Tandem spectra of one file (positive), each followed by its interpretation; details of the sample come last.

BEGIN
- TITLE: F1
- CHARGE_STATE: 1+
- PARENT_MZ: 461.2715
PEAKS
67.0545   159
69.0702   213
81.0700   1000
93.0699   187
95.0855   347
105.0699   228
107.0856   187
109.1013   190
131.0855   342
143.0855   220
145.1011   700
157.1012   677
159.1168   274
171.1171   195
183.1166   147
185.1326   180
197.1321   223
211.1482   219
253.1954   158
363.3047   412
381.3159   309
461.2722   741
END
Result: Ion formula probably C27H41O4S+. This ion alone may not settle the call. (p = 0.73). Eluted at 4.1 min.
Peak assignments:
- 67.0545 = C5H7+
- 69.0702 = C5H9+
- 81.0700 = C6H9+
- 93.0699 = C7H9+
- 95.0855 = C7H11+
- 105.0699 = C8H9+
- 107.0856 = C8H11+
- 109.1013 = C8H13+
- 143.0855 = C11H11+
- 157.1012 = C12H13+
- 159.1168 = C12H15+
- 171.1171 = C13H15+
- 183.1166 = C14H15+
- 185.1326 = C14H17+
- 197.1321 = C15H17+
- 211.1482 = C16H19+
- 253.1954 = C19H25+
- 363.3047 = C27H39+
- 381.3159 = C27H41O+
- 461.2722 = C27H41O4S+ precursor

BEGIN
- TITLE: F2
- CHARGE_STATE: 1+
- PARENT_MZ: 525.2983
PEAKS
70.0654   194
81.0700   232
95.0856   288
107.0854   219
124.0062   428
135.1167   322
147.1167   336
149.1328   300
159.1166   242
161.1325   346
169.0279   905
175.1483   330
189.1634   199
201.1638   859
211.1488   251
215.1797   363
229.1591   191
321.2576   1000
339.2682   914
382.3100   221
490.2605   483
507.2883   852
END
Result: Mass differences fit H2O to 507.2883, H2O + NH3 to 490.2605. By mass alone: 161.1325 C12H17+, 159.1166 C12H15+, 149.1328 C11H17+, 147.1167 C11H15+, 135.1167 C10H15+, 107.0854 C8H11+, 95.0856 C7H11+, 81.0700 C6H9+, 70.0654 C4H8N+. Formula candidates: C27H45N2O6S+, score 0.21. Eluted at 4.1 min.

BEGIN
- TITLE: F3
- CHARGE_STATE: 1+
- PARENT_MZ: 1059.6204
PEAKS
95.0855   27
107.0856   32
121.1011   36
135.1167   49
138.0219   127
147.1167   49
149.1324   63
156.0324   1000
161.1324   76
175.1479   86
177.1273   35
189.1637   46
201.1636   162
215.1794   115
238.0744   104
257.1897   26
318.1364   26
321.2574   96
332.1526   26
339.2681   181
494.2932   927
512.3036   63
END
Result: By mass alone: 161.1324 C12H17+, 149.1324 C11H17+. Eluted at 4.1 min.

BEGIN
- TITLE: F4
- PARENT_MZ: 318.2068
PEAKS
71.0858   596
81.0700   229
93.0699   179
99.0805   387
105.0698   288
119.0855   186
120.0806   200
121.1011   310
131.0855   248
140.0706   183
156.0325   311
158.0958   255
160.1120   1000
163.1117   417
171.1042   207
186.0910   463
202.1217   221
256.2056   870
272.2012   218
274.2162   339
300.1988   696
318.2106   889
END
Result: Mass differences fit CO2 to 274.2162, CH2O2 to 272.2012. By mass alone: 163.1117 C11H15O+, 160.1120 C11H14N+, 140.0706 C7H10NO2+, 121.1011 C9H13+, 120.0806 C8H10N+, 119.0855 C9H11+, 105.0698 C8H9+, 99.0805 C6H11O+, 93.0699 C7H9+, 81.0700 C6H9+, 71.0858 C5H11+. Eluted at 4.2 min.

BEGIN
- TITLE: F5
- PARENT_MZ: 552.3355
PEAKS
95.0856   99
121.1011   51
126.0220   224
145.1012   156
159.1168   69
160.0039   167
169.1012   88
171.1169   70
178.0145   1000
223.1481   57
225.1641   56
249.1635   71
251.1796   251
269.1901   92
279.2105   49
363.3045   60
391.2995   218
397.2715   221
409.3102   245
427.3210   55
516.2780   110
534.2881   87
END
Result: By mass alone: 171.1169 C13H15+, 169.1012 C13H13+, 159.1168 C12H15+, 121.1011 C9H13+, 95.0856 C7H11+. Eluted at 4.4 min.

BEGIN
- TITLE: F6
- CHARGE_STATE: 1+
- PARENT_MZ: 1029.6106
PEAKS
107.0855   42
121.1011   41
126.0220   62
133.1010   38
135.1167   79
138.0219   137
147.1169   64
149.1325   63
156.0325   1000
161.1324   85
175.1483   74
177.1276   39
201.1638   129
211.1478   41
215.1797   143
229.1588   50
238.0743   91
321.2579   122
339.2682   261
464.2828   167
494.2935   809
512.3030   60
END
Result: By mass alone: 161.1324 C12H17+, 149.1325 C11H17+, 147.1169 C11H15+, 135.1167 C10H15+. Eluted at 4.4 min.

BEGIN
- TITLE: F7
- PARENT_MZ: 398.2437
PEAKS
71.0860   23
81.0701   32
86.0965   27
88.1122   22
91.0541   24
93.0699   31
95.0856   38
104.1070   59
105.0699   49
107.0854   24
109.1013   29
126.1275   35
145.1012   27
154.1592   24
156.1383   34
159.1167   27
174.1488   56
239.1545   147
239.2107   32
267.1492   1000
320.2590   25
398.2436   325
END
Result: Ion formula probably C23H32N3O3+. (p = 0.57). Eluted at 4.6 min.
Peak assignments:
- 104.1070 = C5H14NO+
- 105.0699 = C8H9+
- 174.1488 = C9H20NO2+
- 239.1545 = C16H19N2+
- 267.1492 = C17H19N2O+
- 398.2436 = C23H32N3O3+ precursor

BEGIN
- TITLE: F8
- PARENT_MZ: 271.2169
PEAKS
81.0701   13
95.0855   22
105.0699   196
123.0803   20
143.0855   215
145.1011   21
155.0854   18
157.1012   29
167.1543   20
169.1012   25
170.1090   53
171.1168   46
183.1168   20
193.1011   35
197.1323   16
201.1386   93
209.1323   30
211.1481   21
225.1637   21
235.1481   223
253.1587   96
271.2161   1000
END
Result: By mass alone: 171.1168 C13H15+, 169.1012 C13H13+, 167.1543 C10H19N2+, 157.1012 C12H13+, 155.0854 C12H11+, 143.0855 C11H11+, 105.0699 C8H9+, 95.0855 C7H11+, 81.0701 C6H9+. Eluted at 4.6 min.

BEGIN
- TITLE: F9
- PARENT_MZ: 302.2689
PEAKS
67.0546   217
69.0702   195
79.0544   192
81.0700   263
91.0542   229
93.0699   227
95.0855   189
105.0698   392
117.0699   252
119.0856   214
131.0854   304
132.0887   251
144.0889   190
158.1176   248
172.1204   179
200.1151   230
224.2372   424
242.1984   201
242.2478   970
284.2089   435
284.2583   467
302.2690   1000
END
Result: Ion formula probably C17H36NO3+. (p = 0.80). Eluted at 4.8 min.
Peak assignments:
- 67.0546 = C5H7+
- 69.0702 = C5H9+
- 79.0544 = C6H7+
- 81.0700 = C6H9+
- 91.0542 = C7H7+
- 93.0699 = C7H9+
- 95.0855 = C7H11+
- 105.0698 = C8H9+
- 117.0699 = C9H9+
- 119.0856 = C9H11+
- 158.1176 = C8H16NO2+
- 224.2372 = C15H30N+
- 242.2478 = C15H32NO+
- 284.2583 = C17H34NO2+
- 302.2690 = C17H36NO3+ precursor

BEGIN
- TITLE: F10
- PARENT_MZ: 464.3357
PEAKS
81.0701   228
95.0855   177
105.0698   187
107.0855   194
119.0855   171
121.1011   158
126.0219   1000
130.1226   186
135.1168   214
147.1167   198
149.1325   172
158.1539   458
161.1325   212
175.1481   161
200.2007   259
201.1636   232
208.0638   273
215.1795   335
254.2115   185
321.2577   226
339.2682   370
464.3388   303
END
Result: Ion formula probably C27H46NO5+. (p = 0.50). Eluted at 4.9 min.
Peak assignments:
- 81.0701 = C6H9+
- 95.0855 = C7H11+
- 105.0698 = C8H9+
- 107.0855 = C8H11+
- 119.0855 = C9H11+
- 121.1011 = C9H13+
- 130.1226 = C7H16NO+
- 135.1168 = C10H15+
- 147.1167 = C11H15+
- 149.1325 = C11H17+
- 158.1539 = C9H20NO+
- 161.1325 = C12H17+
- 175.1481 = C13H19+
- 200.2007 = C12H26NO+
- 201.1636 = C15H21+
- 215.1795 = C16H23+
- 254.2115 = C15H28NO2+
- 321.2577 = C24H33+
- 339.2682 = C24H35O+
- 464.3388 = C27H46NO5+ precursor
Ranked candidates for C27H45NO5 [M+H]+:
- Ala-HDCA, CC(NC(=O)CCC(C)C1CCC2C3CC(O)C4CC(O)CCC4(C)C3CCC12C)C(=O)O (in silico) (0.07)
- Alanine conjugated chenodeoxycholic acid, CC(NC(=O)CCC(C)C1CCC2C3C(O)CC4CC(O)CCC4(C)C3CCC12C)C(=O)O (0.05)
- other (0.88)

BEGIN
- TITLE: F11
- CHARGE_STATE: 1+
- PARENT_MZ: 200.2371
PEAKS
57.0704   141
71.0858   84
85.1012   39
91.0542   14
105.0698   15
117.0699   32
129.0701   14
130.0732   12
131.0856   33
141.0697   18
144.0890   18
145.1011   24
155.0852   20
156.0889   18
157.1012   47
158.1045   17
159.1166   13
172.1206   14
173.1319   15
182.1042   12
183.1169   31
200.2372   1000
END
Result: Ion formula C13H30N+; adduct and structure open. Eluted at 5.3 min.

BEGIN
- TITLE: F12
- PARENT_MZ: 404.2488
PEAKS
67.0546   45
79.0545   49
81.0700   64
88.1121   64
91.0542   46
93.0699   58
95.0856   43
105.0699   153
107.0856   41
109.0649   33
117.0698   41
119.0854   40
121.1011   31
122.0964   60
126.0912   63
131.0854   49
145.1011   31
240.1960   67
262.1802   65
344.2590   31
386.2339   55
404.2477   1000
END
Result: By mass alone: 126.0912 C7H12NO+, 122.0964 C8H12N+, 121.1011 C9H13+, 119.0854 C9H11+, 117.0698 C9H9+, 109.0649 C7H9O+, 107.0856 C8H11+, 105.0699 C8H9+, 95.0856 C7H11+, 93.0699 C7H9+, 91.0542 C7H7+, 88.1121 C5H14N+, 81.0700 C6H9+, 79.0545 C6H7+, 67.0546 C5H7+. Eluted at 5.4 min.

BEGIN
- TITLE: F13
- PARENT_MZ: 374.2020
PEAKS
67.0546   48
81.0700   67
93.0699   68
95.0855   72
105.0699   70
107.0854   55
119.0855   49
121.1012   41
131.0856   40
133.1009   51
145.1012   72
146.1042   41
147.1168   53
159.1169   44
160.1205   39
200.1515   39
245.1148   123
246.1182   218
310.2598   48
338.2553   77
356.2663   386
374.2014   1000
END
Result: Ion C20H30NaO5+, likely [M+Na]+ of C20H30O5; structure open. What was isolated is the M+1 isotope of that ion. (p = 0.83). Eluted at 5.5 min.

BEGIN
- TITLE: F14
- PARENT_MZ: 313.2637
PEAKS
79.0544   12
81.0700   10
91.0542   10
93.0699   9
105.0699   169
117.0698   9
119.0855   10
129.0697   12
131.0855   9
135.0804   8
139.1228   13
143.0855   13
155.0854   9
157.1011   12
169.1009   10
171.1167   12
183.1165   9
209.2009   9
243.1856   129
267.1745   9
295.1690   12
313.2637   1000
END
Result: Ion formula probably C21H33N2+. (p = 0.76). Eluted at 5.5 min.
Peak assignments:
- 79.0544 = C6H7+
- 81.0700 = C6H9+
- 91.0542 = C7H7+
- 93.0699 = C7H9+
- 105.0699 = C8H9+
- 117.0698 = C9H9+
- 119.0855 = C9H11+
- 129.0697 = C10H9+
- 139.1228 = C8H15N2+
- 143.0855 = C11H11+
- 155.0854 = C12H11+
- 157.1011 = C12H13+
- 169.1009 = C13H13+
- 171.1167 = C13H15+
- 183.1165 = C14H15+
- 209.2009 = C13H25N2+
- 243.1856 = C16H23N2+
- 313.2637 = C21H33N2+ precursor

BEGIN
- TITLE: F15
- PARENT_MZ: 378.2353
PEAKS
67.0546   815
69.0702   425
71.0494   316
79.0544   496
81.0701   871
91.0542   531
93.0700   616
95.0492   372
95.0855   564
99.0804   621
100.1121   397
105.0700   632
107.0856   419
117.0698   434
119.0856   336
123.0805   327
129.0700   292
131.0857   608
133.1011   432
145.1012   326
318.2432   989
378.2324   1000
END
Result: Ion formula probably C22H33O5+. What was isolated is the M+1 isotope of that ion. (p = 0.66). Eluted at 5.7 min.

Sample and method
Source given for the study: environmental samples
Mass spectrometer: Q Exactive
Method: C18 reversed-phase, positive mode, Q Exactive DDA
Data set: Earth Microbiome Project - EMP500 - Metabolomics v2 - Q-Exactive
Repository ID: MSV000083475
